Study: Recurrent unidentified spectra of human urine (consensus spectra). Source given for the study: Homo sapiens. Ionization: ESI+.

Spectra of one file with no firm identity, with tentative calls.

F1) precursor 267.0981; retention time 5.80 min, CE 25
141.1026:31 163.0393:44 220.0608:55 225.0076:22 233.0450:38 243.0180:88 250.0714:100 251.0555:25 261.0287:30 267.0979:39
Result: Best ion formula, uncertain: C12H15N2O5+.

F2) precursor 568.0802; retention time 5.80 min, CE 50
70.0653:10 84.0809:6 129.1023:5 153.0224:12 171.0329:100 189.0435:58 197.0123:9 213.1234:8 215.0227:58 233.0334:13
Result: Likely siloxane background ion. A better scan would help confirm this.

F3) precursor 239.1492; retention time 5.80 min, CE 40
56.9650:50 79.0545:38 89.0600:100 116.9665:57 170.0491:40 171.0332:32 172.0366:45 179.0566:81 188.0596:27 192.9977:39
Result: Fragments with one fitting formula: 89.0600 C4H9O2+. Commonly read as 89.0600 (polyethylene glycol unit), though other structures fit.

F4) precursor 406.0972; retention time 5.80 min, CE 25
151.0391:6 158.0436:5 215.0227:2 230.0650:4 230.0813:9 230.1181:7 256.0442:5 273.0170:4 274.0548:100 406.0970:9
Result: Likely S-N6-succinyladenosine, O=C(O)CC(Nc1ncnc2c1ncn2C1OC(CO)C(O)C1O)C(=O)O (C14H17N5O8, [M+Na]+). Class: Purine nucleosides.
Chance of each structure for C14H17N5O8 [M+Na]+: S-N6-succinyladenosine, O=C(O)CC(Nc1ncnc2c1ncn2C1OC(CO)C(O)C1O)C(=O)O, p=84% | something else, p=16%
Assigned peaks: m/z 151.0391 C8H7O3+ | m/z 274.0548 C9H9N5NaO4+ | m/z 406.0970 precursor

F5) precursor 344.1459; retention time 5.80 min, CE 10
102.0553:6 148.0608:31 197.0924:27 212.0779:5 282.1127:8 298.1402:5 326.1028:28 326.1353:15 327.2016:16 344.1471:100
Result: Losses from the precursor: H2O to 326.1353, CH2O2 to 298.1402. Fragments with one fitting formula: 148.0608 C5H10NO4+, 102.0553 C4H8NO2+.

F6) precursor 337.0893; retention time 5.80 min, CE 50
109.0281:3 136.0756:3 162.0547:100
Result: The ion is C14H18NaO8+. A better scan would help confirm this. Much of the strong signal is not assigned to this ion.

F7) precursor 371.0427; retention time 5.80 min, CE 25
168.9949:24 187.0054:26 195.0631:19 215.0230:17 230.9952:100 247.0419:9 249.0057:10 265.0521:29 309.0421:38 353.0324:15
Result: Losses from the precursor: H2O to 353.0324. Tentative formulas, best first: C13H18NaO7P2+ 0.19.

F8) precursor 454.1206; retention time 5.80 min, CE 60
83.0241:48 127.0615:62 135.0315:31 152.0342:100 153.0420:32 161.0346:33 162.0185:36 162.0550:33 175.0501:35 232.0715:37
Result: Fragments with one fitting formula: 152.0342 C7H6NO3+, 83.0241 C3H3N2O+. Tentative formulas, best first: C17H20N5O10+ 0.48.

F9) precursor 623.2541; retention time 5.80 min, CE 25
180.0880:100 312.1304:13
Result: The ion is C24H35N10O10+. Class: Purine nucleosides.
Chance of each structure for C12H17N5O5 [2M+H]+: N2,N2-Dimethylguanosine, CN(C)c1nc2c(ncn2C2OC(CO)C(O)C2O)c(=O)[nH]1, p=30% | something else, p=70%
Assigned peaks: m/z 180.0880 C7H10N5O+

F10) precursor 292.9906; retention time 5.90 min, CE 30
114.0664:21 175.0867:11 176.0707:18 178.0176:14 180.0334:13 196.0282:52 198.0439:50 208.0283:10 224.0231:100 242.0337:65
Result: Probably not a sample metabolite as such: calcium adduct ion, CaC10H9N2O4S+.

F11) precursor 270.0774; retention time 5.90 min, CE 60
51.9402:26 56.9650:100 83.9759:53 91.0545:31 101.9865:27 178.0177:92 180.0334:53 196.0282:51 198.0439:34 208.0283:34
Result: Probably not a sample metabolite as such: calcium adduct ion, CaC11H18O5+.

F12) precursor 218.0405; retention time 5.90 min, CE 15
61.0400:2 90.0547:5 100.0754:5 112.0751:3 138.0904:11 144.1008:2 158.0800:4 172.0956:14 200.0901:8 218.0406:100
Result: Fragments with one fitting formula: 90.0547 C3H8NO2+.

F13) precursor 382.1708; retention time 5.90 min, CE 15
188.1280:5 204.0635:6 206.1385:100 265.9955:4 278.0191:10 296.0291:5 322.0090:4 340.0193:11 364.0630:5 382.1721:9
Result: Best ion formula, uncertain: C15H28NO10+.
Assigned peaks: m/z 188.1280 C9H18NO3+ | m/z 206.1385 C9H20NO4+ | m/z 382.1721 precursor

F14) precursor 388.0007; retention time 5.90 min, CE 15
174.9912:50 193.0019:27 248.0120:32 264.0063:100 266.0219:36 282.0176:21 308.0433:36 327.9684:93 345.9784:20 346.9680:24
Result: Probably not a sample metabolite as such: iron adduct ion, FeC18H10N3O4+. A better scan would help confirm this.

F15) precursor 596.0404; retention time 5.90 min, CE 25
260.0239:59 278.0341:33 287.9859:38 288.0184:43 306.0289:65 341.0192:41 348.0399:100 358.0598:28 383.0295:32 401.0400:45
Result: No confident match or formula.

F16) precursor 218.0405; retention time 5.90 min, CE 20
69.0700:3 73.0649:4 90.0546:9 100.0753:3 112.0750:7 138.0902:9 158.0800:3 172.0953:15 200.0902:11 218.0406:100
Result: Unknown.

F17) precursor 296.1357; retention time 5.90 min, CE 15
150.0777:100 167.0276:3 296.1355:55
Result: Best ion formula, uncertain: C12H18N5O4+.
Assigned peaks: m/z 150.0777 C6H8N5+ | m/z 296.1355 precursor

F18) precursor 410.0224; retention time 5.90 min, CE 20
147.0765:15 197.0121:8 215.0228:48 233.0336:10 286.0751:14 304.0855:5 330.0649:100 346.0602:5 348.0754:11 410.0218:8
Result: Losses from the precursor: SO3 to 330.0649. Fragments with one fitting formula: 147.0765 C5H11N2O3+.

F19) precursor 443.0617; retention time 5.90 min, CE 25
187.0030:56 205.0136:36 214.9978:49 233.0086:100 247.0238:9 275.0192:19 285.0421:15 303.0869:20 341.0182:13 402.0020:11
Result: Best ion formula, uncertain: C21H15O11+. A better scan would help confirm this.
Assigned peaks: m/z 247.0238 C12H7O6+ | m/z 275.0192 C13H7O7+

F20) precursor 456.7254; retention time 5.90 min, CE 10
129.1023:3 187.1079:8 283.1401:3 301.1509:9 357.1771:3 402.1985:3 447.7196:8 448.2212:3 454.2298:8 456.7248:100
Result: Fragments with one fitting formula: 129.1023 C6H13N2O+.

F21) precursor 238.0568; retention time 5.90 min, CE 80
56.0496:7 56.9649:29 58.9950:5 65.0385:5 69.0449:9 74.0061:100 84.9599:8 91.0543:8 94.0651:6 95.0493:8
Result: Fragments with one fitting formula: 91.0543 C7H7+, 69.0449 C3H5N2+. Tentative formulas, best first: C8H16NO3S2+ 0.09.

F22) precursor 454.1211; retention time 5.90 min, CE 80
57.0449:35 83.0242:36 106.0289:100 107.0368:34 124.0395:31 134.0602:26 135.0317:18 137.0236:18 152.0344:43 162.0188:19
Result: Tentative formulas, best first: C17H20N5O10+ 0.83. The first would be C17H19N5O10 as [M+H]+. If C17H20N5O10+: peaks explained: 152.0344 C7H6NO3+, 137.0236 C7H5O3+, 134.0602 C8H8NO+, 124.0395 C6H6NO2+, 106.0289 C6H4NO+, 83.0242 C3H3N2O+, 57.0449 C2H5N2+.

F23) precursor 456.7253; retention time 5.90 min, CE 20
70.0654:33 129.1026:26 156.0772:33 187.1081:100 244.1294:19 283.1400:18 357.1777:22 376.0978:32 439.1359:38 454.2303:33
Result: Fragments with one fitting formula: 156.0772 C6H10N3O2+, 129.1026 C6H13N2O+, 70.0654 C4H8N+. Commonly read as 70.0654 (proline immonium), though other structures fit.

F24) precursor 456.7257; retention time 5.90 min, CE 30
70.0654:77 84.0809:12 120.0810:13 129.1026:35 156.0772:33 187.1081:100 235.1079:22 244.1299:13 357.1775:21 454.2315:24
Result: Fragments with one fitting formula: 156.0772 C6H10N3O2+, 129.1026 C6H13N2O+, 120.0810 C8H10N+, 84.0809 C5H10N+, 70.0654 C4H8N+. Commonly read as 70.0654 (proline immonium), though other structures fit.

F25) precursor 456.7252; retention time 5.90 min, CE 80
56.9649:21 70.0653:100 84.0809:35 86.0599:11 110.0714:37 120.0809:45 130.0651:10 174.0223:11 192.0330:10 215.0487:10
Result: Fragments with one fitting formula: 130.0651 C9H8N+, 120.0809 C8H10N+, 110.0714 C5H8N3+, 86.0599 C4H8NO+, 84.0809 C5H10N+, 70.0653 C4H8N+. Commonly read as 120.0809 (phenylalanine immonium), 110.0714 (histidine immonium), 84.0809 (lysine or pipecolate immonium), though other structures fit.

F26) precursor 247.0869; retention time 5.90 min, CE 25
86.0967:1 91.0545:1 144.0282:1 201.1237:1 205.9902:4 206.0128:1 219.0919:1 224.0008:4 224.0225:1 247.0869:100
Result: Losses from the precursor: CO to 219.0919. Fragments with one fitting formula: 91.0545 C7H7+, 86.0967 C5H12N+. Commonly read as 86.0967 (leucine or isoleucine immonium), though other structures fit.

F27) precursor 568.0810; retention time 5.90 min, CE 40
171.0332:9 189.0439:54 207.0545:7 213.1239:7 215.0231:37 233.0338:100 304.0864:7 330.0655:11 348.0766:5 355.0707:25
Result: Likely siloxane background ion. A better scan would help confirm this.

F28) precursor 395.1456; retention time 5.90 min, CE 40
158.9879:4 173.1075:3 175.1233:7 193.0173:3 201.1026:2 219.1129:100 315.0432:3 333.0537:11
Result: C18H23N2O8+; most likely C18H22N2O8 as [M+H]+. No structure assigned.
Assigned peaks: m/z 175.1233 C11H15N2+ | m/z 219.1129 C12H15N2O2+

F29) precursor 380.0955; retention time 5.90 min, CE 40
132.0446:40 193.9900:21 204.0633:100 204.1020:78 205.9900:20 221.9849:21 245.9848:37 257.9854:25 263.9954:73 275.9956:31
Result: Best ion formula, uncertain: C15H19NNaO9+. A better scan would help confirm this.

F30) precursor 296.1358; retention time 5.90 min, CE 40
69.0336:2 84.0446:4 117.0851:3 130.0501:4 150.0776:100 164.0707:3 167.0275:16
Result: C12H18N5O4+; most likely C12H17N5O4 as [M+H]+. No structure assigned.
Chance of each structure: N(6),2'-O-dimethyladenosine, CNc1ncnc2c1ncn2C1OC(CO)C(O)C1OC as [M+H]+, p=13% | CNc1ncnc2c1ncn2C1OC(CO)C(OC)C1O as [M+H]+, p=7% | COC1C(O)C(CO)OC1[n+]1cn(C)c2c(N)ncnc21 as [M]+, p=3% | something else, p=77%
Assigned peaks: m/z 84.0446 C4H6NO+ | m/z 130.0501 C5H8NO3+ | m/z 150.0776 C6H8N5+

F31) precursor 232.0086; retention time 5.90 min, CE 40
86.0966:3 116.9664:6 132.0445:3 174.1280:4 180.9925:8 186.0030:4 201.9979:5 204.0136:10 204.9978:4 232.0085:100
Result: Losses from the precursor: HCN to 204.9978, CO to 204.0136, CH2O to 201.9979, CH2O2 to 186.0030.

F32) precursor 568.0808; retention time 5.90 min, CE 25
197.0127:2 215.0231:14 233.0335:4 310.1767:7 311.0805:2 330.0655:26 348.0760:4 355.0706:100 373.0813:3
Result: Likely siloxane background ion.

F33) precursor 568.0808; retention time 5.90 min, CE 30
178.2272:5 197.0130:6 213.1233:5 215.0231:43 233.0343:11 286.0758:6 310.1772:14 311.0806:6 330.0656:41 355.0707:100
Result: Likely siloxane background ion.

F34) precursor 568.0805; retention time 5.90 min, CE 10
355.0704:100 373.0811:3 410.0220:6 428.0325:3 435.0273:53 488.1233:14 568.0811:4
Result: Likely siloxane background ion. A better scan would help confirm this.
